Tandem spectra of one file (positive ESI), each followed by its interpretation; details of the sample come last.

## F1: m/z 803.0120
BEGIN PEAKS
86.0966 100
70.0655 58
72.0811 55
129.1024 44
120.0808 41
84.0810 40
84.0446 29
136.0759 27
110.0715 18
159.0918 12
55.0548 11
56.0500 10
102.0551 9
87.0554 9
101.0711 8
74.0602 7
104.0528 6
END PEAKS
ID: By mass alone: 159.0918 C10H11N2+, 136.0759 C8H10NO+, 129.1024 C6H13N2O+, 120.0808 C8H10N+, 110.0715 C5H8N3+, 102.0551 C4H8NO2+, 101.0711 C4H9N2O+, 87.0554 C3H7N2O+, 86.0966 C5H12N+, 84.0810 C5H10N+, 84.0446 C4H6NO+, 74.0602 C3H8NO+, 72.0811 C4H10N+, 70.0655 C4H8N+, 56.0500 C3H6N+, 55.0548 C4H7+. Retention 5.2 min.

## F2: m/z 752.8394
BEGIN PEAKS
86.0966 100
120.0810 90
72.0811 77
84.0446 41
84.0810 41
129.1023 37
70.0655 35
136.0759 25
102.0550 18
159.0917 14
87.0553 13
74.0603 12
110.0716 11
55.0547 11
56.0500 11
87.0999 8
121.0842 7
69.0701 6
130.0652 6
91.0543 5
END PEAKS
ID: By mass alone: 159.0917 C10H11N2+, 136.0759 C8H10NO+, 130.0652 C9H8N+, 129.1023 C6H13N2O+, 120.0810 C8H10N+, 102.0550 C4H8NO2+, 87.0553 C3H7N2O+, 86.0966 C5H12N+, 84.0810 C5H10N+, 84.0446 C4H6NO+, 74.0603 C3H8NO+, 72.0811 C4H10N+, 70.0655 C4H8N+, 69.0701 C5H9+, 56.0500 C3H6N+, 55.0547 C4H7+. Retention 5.3 min.

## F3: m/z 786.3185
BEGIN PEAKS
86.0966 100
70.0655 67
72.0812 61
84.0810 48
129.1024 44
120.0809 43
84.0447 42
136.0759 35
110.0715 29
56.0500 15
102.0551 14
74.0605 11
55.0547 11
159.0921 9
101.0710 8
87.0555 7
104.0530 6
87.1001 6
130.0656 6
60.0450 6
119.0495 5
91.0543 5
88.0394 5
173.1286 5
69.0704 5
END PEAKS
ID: By mass alone: 159.0921 C10H11N2+, 136.0759 C8H10NO+, 130.0656 C9H8N+, 129.1024 C6H13N2O+, 120.0809 C8H10N+, 110.0715 C5H8N3+, 102.0551 C4H8NO2+, 101.0710 C4H9N2O+, 87.0555 C3H7N2O+, 86.0966 C5H12N+, 84.0810 C5H10N+, 84.0447 C4H6NO+, 74.0605 C3H8NO+, 72.0812 C4H10N+, 70.0655 C4H8N+, 60.0450 C2H6NO+, 56.0500 C3H6N+, 55.0547 C4H7+. Retention 4.4 min.

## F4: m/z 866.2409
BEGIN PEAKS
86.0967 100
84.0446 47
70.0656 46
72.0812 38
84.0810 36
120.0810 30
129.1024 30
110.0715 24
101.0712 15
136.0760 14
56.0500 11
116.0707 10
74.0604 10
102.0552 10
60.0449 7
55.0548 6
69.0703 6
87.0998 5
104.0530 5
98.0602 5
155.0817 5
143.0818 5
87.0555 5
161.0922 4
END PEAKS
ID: By mass alone: 136.0760 C8H10NO+, 129.1024 C6H13N2O+, 120.0810 C8H10N+, 116.0707 C5H10NO2+, 110.0715 C5H8N3+, 102.0552 C4H8NO2+, 101.0712 C4H9N2O+, 86.0967 C5H12N+, 84.0810 C5H10N+, 84.0446 C4H6NO+, 74.0604 C3H8NO+, 72.0812 C4H10N+, 70.0656 C4H8N+, 69.0703 C5H9+, 60.0449 C2H6NO+, 56.0500 C3H6N+, 55.0548 C4H7+. Retention 4.8 min.

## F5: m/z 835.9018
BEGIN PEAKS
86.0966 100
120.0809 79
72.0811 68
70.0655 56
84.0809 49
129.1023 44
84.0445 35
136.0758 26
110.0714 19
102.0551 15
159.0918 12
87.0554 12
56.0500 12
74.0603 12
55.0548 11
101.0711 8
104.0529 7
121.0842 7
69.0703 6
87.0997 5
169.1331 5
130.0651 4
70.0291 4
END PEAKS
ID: By mass alone: 159.0918 C10H11N2+, 136.0758 C8H10NO+, 129.1023 C6H13N2O+, 120.0809 C8H10N+, 110.0714 C5H8N3+, 102.0551 C4H8NO2+, 101.0711 C4H9N2O+, 87.0554 C3H7N2O+, 86.0966 C5H12N+, 84.0809 C5H10N+, 84.0445 C4H6NO+, 74.0603 C3H8NO+, 72.0811 C4H10N+, 70.0655 C4H8N+, 69.0703 C5H9+, 56.0500 C3H6N+, 55.0548 C4H7+. Retention 5.2 min.

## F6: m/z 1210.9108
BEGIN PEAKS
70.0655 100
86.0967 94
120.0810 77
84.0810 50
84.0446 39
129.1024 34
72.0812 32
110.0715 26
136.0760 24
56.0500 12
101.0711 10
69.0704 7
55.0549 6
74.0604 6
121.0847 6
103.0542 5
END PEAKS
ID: By mass alone: 136.0760 C8H10NO+, 129.1024 C6H13N2O+, 120.0810 C8H10N+, 110.0715 C5H8N3+, 103.0542 C8H7+, 101.0711 C4H9N2O+, 86.0967 C5H12N+, 84.0810 C5H10N+, 84.0446 C4H6NO+, 74.0604 C3H8NO+, 72.0812 C4H10N+, 70.0655 C4H8N+, 69.0704 C5H9+, 56.0500 C3H6N+, 55.0549 C4H7+. Retention 4.6 min.

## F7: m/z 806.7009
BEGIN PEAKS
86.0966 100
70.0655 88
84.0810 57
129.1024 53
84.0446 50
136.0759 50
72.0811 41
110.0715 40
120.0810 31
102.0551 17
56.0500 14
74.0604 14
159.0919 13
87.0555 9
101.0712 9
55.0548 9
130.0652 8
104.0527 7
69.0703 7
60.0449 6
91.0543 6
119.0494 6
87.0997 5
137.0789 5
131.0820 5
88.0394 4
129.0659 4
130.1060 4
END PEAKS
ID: By mass alone: 159.0919 C10H11N2+, 136.0759 C8H10NO+, 130.0652 C9H8N+, 129.1024 C6H13N2O+, 120.0810 C8H10N+, 110.0715 C5H8N3+, 102.0551 C4H8NO2+, 101.0712 C4H9N2O+, 91.0543 C7H7+, 87.0555 C3H7N2O+, 86.0966 C5H12N+, 84.0810 C5H10N+, 84.0446 C4H6NO+, 74.0604 C3H8NO+, 72.0811 C4H10N+, 70.0655 C4H8N+, 69.0703 C5H9+, 60.0449 C2H6NO+, 56.0500 C3H6N+, 55.0548 C4H7+. Retention 4.4 min.

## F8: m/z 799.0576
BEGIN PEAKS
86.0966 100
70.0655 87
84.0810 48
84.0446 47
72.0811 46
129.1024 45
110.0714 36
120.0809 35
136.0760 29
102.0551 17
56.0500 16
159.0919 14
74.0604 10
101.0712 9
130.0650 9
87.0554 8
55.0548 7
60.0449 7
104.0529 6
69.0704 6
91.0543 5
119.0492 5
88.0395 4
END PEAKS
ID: By mass alone: 159.0919 C10H11N2+, 136.0760 C8H10NO+, 130.0650 C9H8N+, 129.1024 C6H13N2O+, 120.0809 C8H10N+, 110.0714 C5H8N3+, 102.0551 C4H8NO2+, 101.0712 C4H9N2O+, 91.0543 C7H7+, 87.0554 C3H7N2O+, 86.0966 C5H12N+, 84.0810 C5H10N+, 84.0446 C4H6NO+, 74.0604 C3H8NO+, 72.0811 C4H10N+, 70.0655 C4H8N+, 69.0704 C5H9+, 60.0449 C2H6NO+, 56.0500 C3H6N+, 55.0548 C4H7+. Retention 4.5 min.

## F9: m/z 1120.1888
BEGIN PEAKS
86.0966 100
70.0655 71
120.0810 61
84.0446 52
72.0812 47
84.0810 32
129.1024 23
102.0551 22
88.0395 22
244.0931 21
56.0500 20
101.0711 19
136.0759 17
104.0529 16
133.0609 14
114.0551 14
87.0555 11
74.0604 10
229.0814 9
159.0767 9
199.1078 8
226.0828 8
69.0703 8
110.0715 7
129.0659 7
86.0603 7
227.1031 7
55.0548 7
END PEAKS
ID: By mass alone: 159.0767 C6H11N2O3+, 136.0759 C8H10NO+, 129.1024 C6H13N2O+, 129.0659 C5H9N2O2+, 120.0810 C8H10N+, 114.0551 C5H8NO2+, 102.0551 C4H8NO2+, 101.0711 C4H9N2O+, 88.0395 C3H6NO2+, 87.0555 C3H7N2O+, 86.0966 C5H12N+, 86.0603 C4H8NO+, 84.0810 C5H10N+, 84.0446 C4H6NO+, 74.0604 C3H8NO+, 72.0812 C4H10N+, 70.0655 C4H8N+, 69.0703 C5H9+, 56.0500 C3H6N+, 55.0548 C4H7+. Retention 4.7 min.

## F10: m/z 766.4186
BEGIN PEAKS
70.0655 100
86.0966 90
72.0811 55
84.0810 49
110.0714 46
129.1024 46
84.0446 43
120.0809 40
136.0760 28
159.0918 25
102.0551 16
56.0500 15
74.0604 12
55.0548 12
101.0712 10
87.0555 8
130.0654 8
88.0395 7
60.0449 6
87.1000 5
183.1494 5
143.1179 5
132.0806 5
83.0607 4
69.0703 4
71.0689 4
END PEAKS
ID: By mass alone: 159.0918 C10H11N2+, 143.1179 C7H15N2O+, 136.0760 C8H10NO+, 130.0654 C9H8N+, 129.1024 C6H13N2O+, 120.0809 C8H10N+, 110.0714 C5H8N3+, 102.0551 C4H8NO2+, 101.0712 C4H9N2O+, 88.0395 C3H6NO2+, 87.0555 C3H7N2O+, 86.0966 C5H12N+, 84.0810 C5H10N+, 84.0446 C4H6NO+, 74.0604 C3H8NO+, 72.0811 C4H10N+, 70.0655 C4H8N+, 60.0449 C2H6NO+, 56.0500 C3H6N+, 55.0548 C4H7+. Retention 4.4 min.

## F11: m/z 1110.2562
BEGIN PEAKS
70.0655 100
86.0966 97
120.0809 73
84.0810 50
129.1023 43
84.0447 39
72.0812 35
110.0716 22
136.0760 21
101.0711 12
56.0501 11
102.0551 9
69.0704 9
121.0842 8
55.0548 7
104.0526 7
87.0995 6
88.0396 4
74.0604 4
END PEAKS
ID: By mass alone: 136.0760 C8H10NO+, 129.1023 C6H13N2O+, 120.0809 C8H10N+, 102.0551 C4H8NO2+, 101.0711 C4H9N2O+, 86.0966 C5H12N+, 84.0810 C5H10N+, 84.0447 C4H6NO+, 72.0812 C4H10N+, 70.0655 C4H8N+, 69.0704 C5H9+, 56.0501 C3H6N+, 55.0548 C4H7+. Retention 4.6 min.

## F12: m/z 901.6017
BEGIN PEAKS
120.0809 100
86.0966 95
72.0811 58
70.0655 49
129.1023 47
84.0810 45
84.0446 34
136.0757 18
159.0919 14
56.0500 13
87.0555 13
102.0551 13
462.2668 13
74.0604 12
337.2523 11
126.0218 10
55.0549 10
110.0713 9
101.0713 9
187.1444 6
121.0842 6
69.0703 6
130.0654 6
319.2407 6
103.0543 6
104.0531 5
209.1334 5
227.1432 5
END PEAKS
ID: By mass alone: 159.0919 C10H11N2+, 136.0757 C8H10NO+, 130.0654 C9H8N+, 129.1023 C6H13N2O+, 120.0809 C8H10N+, 110.0713 C5H8N3+, 103.0543 C8H7+, 102.0551 C4H8NO2+, 101.0713 C4H9N2O+, 87.0555 C3H7N2O+, 86.0966 C5H12N+, 84.0810 C5H10N+, 84.0446 C4H6NO+, 74.0604 C3H8NO+, 72.0811 C4H10N+, 70.0655 C4H8N+, 69.0703 C5H9+, 56.0500 C3H6N+, 55.0549 C4H7+. Retention 4.1 min.

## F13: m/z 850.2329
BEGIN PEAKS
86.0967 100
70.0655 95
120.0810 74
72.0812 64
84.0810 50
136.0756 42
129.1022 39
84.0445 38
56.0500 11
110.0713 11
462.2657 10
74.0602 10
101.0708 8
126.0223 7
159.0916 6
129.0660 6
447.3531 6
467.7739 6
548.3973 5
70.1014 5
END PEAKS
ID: By mass alone: 159.0916 C10H11N2+, 129.0660 C5H9N2O2+, 120.0810 C8H10N+, 110.0713 C5H8N3+, 101.0708 C4H9N2O+, 86.0967 C5H12N+, 84.0810 C5H10N+, 84.0445 C4H6NO+, 74.0602 C3H8NO+, 72.0812 C4H10N+, 70.0655 C4H8N+, 56.0500 C3H6N+. Retention 4.1 min.

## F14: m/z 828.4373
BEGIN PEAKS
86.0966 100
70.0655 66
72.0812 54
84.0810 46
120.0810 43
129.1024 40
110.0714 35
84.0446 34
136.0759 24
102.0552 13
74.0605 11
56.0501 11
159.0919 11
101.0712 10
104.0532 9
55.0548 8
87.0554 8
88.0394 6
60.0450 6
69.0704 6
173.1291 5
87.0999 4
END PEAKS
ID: By mass alone: 159.0919 C10H11N2+, 136.0759 C8H10NO+, 129.1024 C6H13N2O+, 120.0810 C8H10N+, 110.0714 C5H8N3+, 102.0552 C4H8NO2+, 101.0712 C4H9N2O+, 88.0394 C3H6NO2+, 87.0554 C3H7N2O+, 86.0966 C5H12N+, 84.0810 C5H10N+, 84.0446 C4H6NO+, 74.0605 C3H8NO+, 72.0812 C4H10N+, 70.0655 C4H8N+, 69.0704 C5H9+, 60.0450 C2H6NO+, 56.0501 C3H6N+, 55.0548 C4H7+. Retention 4.4 min.

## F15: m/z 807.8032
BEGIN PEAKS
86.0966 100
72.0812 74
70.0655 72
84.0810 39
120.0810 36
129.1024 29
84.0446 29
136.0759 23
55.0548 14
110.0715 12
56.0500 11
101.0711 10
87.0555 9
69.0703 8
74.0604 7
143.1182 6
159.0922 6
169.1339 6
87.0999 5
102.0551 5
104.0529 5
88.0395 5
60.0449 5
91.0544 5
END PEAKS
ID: By mass alone: 169.1339 C9H17N2O+, 159.0922 C10H11N2+, 143.1182 C7H15N2O+, 136.0759 C8H10NO+, 129.1024 C6H13N2O+, 120.0810 C8H10N+, 110.0715 C5H8N3+, 102.0551 C4H8NO2+, 101.0711 C4H9N2O+, 87.0555 C3H7N2O+, 86.0966 C5H12N+, 84.0810 C5H10N+, 84.0446 C4H6NO+, 74.0604 C3H8NO+, 72.0812 C4H10N+, 70.0655 C4H8N+, 69.0703 C5H9+, 56.0500 C3H6N+, 55.0548 C4H7+. Retention 4.6 min.

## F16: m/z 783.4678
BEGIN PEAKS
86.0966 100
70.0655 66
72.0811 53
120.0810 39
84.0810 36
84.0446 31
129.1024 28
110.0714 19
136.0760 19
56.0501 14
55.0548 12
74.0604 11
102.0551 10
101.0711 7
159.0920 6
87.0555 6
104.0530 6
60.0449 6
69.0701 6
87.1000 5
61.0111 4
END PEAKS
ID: By mass alone: 159.0920 C10H11N2+, 136.0760 C8H10NO+, 129.1024 C6H13N2O+, 120.0810 C8H10N+, 110.0714 C5H8N3+, 102.0551 C4H8NO2+, 101.0711 C4H9N2O+, 87.0555 C3H7N2O+, 86.0966 C5H12N+, 84.0810 C5H10N+, 84.0446 C4H6NO+, 74.0604 C3H8NO+, 72.0811 C4H10N+, 70.0655 C4H8N+, 69.0701 C5H9+, 60.0449 C2H6NO+, 56.0501 C3H6N+, 55.0548 C4H7+. Retention 4.9 min.

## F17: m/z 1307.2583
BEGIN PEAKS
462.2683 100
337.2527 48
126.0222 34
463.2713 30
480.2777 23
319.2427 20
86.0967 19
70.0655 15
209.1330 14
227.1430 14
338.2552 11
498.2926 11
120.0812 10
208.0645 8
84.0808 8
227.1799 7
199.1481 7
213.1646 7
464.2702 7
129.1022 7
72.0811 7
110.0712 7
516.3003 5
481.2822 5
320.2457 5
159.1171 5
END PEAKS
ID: By mass alone: 129.1022 C6H13N2O+, 120.0812 C8H10N+, 110.0712 C5H8N3+, 86.0967 C5H12N+, 84.0808 C5H10N+, 72.0811 C4H10N+, 70.0655 C4H8N+. Retention 4.2 min.

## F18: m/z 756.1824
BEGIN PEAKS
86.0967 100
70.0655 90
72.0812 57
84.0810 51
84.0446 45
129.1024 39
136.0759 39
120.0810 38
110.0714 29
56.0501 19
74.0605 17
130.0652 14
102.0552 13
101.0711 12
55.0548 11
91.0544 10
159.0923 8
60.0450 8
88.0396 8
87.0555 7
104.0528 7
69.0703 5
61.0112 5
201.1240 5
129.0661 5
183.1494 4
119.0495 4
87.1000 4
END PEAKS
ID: By mass alone: 159.0923 C10H11N2+, 136.0759 C8H10NO+, 130.0652 C9H8N+, 129.1024 C6H13N2O+, 120.0810 C8H10N+, 110.0714 C5H8N3+, 102.0552 C4H8NO2+, 101.0711 C4H9N2O+, 91.0544 C7H7+, 88.0396 C3H6NO2+, 87.0555 C3H7N2O+, 86.0967 C5H12N+, 84.0810 C5H10N+, 84.0446 C4H6NO+, 74.0605 C3H8NO+, 72.0812 C4H10N+, 70.0655 C4H8N+, 69.0703 C5H9+, 60.0450 C2H6NO+, 56.0501 C3H6N+, 55.0548 C4H7+. Retention 4.6 min.

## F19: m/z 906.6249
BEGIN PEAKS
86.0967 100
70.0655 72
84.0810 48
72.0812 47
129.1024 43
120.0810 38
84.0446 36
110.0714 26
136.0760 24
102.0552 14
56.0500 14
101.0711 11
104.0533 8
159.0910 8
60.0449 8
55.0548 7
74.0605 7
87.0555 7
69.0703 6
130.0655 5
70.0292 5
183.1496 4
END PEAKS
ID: By mass alone: 136.0760 C8H10NO+, 129.1024 C6H13N2O+, 120.0810 C8H10N+, 110.0714 C5H8N3+, 102.0552 C4H8NO2+, 101.0711 C4H9N2O+, 87.0555 C3H7N2O+, 86.0967 C5H12N+, 84.0810 C5H10N+, 84.0446 C4H6NO+, 74.0605 C3H8NO+, 72.0812 C4H10N+, 70.0655 C4H8N+, 69.0703 C5H9+, 60.0449 C2H6NO+, 56.0500 C3H6N+, 55.0548 C4H7+. Retention 4.5 min.
